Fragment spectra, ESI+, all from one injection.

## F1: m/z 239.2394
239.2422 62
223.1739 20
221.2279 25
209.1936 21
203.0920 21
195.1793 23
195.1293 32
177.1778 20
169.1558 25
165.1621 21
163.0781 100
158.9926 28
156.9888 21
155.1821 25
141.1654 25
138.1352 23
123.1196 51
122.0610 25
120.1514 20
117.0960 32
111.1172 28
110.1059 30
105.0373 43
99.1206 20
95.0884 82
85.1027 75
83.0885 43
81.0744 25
Mass differences fit H2O to 221.2279. By mass alone: 155.1821 C11H23+, 141.1654 C10H21+, 123.1196 C9H15+, 111.1172 C8H15+, 85.1027 C6H13+. Formula: undetermined. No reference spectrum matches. Observed at 7.7 min.

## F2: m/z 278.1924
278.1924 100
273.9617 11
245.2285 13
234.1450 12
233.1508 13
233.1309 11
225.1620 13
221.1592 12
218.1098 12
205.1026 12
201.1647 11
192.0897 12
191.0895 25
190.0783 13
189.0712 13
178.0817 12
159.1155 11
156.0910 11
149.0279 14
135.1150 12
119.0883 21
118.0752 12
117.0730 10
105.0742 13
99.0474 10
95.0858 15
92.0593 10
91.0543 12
Best ion formula, uncertain: C20H24N+. Observed at 7.6 min.

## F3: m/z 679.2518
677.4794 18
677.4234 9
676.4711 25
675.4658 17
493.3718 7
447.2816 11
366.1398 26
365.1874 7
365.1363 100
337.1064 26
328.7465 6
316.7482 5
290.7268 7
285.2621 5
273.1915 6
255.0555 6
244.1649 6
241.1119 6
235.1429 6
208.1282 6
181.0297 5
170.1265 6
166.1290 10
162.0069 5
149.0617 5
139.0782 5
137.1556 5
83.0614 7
By mass alone: 83.0614 C4H7N2+. Candidate ion formulas, none certain: C24H40N8O13P+ 0.09. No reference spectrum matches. Observed at 7.6 min.

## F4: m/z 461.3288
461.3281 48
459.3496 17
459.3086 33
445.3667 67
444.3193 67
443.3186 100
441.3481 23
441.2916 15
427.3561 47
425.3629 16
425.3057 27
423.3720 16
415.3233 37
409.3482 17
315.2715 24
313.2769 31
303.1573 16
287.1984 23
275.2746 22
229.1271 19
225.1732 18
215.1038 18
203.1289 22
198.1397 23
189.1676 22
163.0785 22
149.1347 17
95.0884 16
Best ion formula, uncertain: C28H45O5+. Observed at 7.7 min.

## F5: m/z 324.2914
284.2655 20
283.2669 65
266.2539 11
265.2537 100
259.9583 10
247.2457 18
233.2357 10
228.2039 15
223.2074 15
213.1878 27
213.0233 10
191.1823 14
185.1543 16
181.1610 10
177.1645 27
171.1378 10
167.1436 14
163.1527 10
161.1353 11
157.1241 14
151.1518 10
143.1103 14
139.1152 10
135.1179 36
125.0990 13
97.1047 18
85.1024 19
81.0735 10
Best ion formula, uncertain: C20H38NO2+. Observed at 7.8 min.
Assigned peaks: 85.1024 C6H13+; 135.1179 C10H15+ loss of C10H23NO2; 157.1241 C9H17O2+ loss of C11H21N; 161.1353 C12H17+ loss of C8H21NO2; 167.1436 C11H19O+ loss of C9H19NO; 171.1378 C10H19O2+ loss of C10H19N; 177.1645 C13H21+ loss of C7H17NO2; 181.1610 C12H21O+ loss of C8H17NO; 185.1543 C11H21O2+ loss of C9H17N; 191.1823 C14H23+ loss of C6H15NO2; 213.1878 C13H25O2+ loss of C7H13N; 223.2074 C15H27O+ loss of C5H11NO; 247.2457 C18H31+ loss of C2H7NO2; 265.2537 C18H33O+ loss of C2H5NO; 283.2669 C18H35O2+ loss of C2H3N

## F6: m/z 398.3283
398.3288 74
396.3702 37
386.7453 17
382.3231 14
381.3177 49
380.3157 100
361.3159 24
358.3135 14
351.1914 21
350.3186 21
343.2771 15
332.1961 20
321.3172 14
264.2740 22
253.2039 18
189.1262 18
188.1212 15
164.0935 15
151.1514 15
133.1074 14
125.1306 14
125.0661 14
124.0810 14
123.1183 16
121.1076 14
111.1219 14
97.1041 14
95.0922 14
Best ion formula, uncertain: C23H44NO4+. Observed at 7.7 min.

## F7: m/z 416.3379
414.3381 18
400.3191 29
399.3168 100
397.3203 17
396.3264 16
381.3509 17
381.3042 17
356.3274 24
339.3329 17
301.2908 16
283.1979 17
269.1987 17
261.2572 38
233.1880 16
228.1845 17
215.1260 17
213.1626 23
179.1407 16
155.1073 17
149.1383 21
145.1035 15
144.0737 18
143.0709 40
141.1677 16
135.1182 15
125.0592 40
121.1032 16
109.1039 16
Mass differences fit H2O + NH3 to 381.3042. By mass alone: 135.1182 C10H15+, 121.1032 C9H13+. Formula: undetermined. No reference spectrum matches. Observed at 7.8 min.

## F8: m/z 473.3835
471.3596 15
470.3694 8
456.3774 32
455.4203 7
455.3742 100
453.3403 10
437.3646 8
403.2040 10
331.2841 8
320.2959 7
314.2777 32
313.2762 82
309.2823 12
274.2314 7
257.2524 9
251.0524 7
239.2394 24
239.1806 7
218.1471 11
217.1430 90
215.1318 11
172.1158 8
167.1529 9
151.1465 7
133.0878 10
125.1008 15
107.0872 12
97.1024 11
Best ion formula, uncertain: C27H53O6+. Observed at 7.9 min.
Assigned peaks: 97.1024 C7H13+; 107.0872 C8H11+; 215.1318 C11H19O4+; 217.1430 C11H21O4+; 239.1806 C18H23+; 239.2394 C16H31O+; 257.2524 C16H33O2+; 309.2823 C20H37O2+ loss of C7H16O4; 313.2762 C19H37O3+ loss of C8H16O3; 331.2841 C19H39O4+ loss of C8H14O2; 437.3646 C27H49O4+ loss of 2 H2O; 455.3742 C27H51O5+ loss of H2O

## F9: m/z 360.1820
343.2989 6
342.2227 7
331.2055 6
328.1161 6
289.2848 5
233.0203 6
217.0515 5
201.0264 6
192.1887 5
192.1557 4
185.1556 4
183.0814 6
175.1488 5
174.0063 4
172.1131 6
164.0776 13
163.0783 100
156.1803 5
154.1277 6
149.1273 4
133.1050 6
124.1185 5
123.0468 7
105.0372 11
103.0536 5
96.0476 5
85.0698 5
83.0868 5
Best ion formula, uncertain: C20H26NO5+. Observed at 7.6 min.
Assigned peaks: 83.0868 C6H11+; 103.0536 C8H7+; 123.0468 C7H7O2+; 163.0783 C10H11O2+ loss of C10H15NO3; 172.1131 C12H14N+ loss of C8H12O5; 175.1488 C13H19+ loss of C7H7NO5; 183.0814 C13H11O+ loss of C7H15NO4; 185.1556 C11H21O2+ loss of C9H5NO3; 217.0515 C12H9O4+ loss of C8H17NO

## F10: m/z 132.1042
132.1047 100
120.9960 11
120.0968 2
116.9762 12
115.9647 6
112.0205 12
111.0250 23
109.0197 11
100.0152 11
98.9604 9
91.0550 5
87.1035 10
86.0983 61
Mass differences fit CH2O2 to 86.0983. By mass alone: 86.0983 C5H12N+. Often a marker: 86.0983 (leucine or isoleucine immonium); isomers are possible. Formula: undetermined. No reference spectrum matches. Observed at 7.9 min.

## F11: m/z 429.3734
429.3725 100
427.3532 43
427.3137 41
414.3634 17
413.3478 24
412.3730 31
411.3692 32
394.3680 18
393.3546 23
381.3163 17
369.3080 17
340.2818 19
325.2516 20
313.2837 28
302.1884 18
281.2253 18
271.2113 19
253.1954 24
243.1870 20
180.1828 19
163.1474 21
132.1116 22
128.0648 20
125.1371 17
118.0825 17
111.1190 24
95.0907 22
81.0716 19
Best ion formula, uncertain: C29H49O2+. This scan alone may not settle the call. Much of the strong signal is not assigned to this ion. Observed at 7.6 min.

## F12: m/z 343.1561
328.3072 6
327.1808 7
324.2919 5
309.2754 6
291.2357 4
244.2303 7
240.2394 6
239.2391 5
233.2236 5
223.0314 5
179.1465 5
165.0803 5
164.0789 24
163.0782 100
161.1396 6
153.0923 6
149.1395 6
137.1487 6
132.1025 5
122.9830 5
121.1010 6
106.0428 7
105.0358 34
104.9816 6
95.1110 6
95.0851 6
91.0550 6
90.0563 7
Tentatively Di(propylene glycol) dibenzoate, CC(COCC(C)OC(=O)c1ccccc1)OC(=O)c1ccccc1 (C20H22O5, [M+H]+). Class: Benzene and substituted derivatives. Observed at 7.6 min.
Possible structures for C20H22O5 [M+H]+ (probability): Di(propylene glycol) dibenzoate, CC(COCC(C)OC(=O)c1ccccc1)OC(=O)c1ccccc1 0.54; 2-(2-benzoyloxypropoxy)propyl benzoate, CC(COC(=O)c1ccccc1)OCC(C)OC(=O)c1ccccc1 0.08; 3-(3-benzoyloxypropoxy)propyl benzoate, O=C(OCCCOCCCOC(=O)c1ccccc1)c1ccccc1 0.06; none of these 0.32
Assigned peaks: 91.0550 C7H7+; 95.0851 C7H11+; 104.9816 C2HO5+; 105.0358 C7H5O+; 121.1010 C9H13+; 153.0923 C9H13O2+ loss of C11H10O3; 163.0782 C10H11O2+ loss of C10H12O3; 179.1465 C12H19O+ loss of C8H4O4

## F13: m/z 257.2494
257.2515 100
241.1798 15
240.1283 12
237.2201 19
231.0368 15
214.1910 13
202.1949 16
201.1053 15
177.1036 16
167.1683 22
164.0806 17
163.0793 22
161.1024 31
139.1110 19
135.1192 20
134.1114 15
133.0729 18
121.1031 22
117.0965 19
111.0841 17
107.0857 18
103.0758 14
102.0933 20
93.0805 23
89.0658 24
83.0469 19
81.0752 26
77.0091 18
The ion is C16H33O2+. This scan alone may not settle the call. Much of the strong signal is not assigned to this ion. Observed at 7.6 min.

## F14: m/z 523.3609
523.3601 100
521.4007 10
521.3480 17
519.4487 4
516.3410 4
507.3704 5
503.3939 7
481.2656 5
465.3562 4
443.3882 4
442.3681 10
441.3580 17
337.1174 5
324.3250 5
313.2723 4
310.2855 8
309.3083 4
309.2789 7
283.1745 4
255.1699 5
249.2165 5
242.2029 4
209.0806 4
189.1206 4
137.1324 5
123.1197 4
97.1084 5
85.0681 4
Best ion formula, uncertain: C28H52NaO7+. This ion alone may not settle the call. Observed at 7.9 min.

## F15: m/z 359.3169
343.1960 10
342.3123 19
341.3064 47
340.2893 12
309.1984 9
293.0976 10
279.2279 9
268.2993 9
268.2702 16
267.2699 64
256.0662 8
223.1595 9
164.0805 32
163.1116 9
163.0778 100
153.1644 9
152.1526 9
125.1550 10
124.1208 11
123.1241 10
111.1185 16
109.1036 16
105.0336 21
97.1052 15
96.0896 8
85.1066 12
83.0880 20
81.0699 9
Best ion formula, uncertain: C21H43O4+. Much of the strong signal is not assigned to this ion. Observed at 7.9 min.

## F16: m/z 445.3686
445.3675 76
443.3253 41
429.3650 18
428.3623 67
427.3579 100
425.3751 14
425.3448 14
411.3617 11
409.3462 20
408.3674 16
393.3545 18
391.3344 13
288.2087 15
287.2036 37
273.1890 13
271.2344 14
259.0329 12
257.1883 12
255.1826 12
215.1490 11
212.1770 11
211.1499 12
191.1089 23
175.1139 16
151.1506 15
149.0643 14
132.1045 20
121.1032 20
Best ion formula, uncertain: C29H49O3+. This scan alone may not settle the call. Observed at 7.8 min.

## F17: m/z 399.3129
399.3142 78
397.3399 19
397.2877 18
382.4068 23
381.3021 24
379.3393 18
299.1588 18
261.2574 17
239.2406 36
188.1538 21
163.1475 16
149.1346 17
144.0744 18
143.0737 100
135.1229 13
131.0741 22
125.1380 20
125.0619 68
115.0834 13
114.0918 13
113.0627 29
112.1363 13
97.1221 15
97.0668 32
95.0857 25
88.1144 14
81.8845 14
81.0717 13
Best ion formula, uncertain: C23H43O5+. Much of the strong signal is not assigned to this ion. Observed at 7.8 min.

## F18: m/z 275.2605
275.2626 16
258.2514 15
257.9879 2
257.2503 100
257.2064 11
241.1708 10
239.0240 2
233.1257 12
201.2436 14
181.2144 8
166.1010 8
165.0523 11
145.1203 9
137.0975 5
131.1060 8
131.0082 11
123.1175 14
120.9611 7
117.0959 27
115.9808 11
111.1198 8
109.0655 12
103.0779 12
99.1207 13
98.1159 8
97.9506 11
Best ion formula, uncertain: C16H35O3+. This ion alone may not settle the call. Observed at 7.7 min.

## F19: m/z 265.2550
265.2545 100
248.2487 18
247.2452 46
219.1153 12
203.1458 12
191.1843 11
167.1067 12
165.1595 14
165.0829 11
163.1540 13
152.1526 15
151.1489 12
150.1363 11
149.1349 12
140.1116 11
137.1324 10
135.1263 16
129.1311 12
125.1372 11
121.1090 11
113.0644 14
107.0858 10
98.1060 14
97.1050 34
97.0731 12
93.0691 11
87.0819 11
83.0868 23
The ion is C18H33O+. Observed at 7.8 min.

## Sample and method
Species: Homo sapiens
Instrument: maXis
Preparation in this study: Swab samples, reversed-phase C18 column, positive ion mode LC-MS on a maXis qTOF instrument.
Run details: method: C18 column, positive mode, maXis; material: skin swab, navel
Study: Surferbiome Morocco
Keywords: surferbiome, americangut
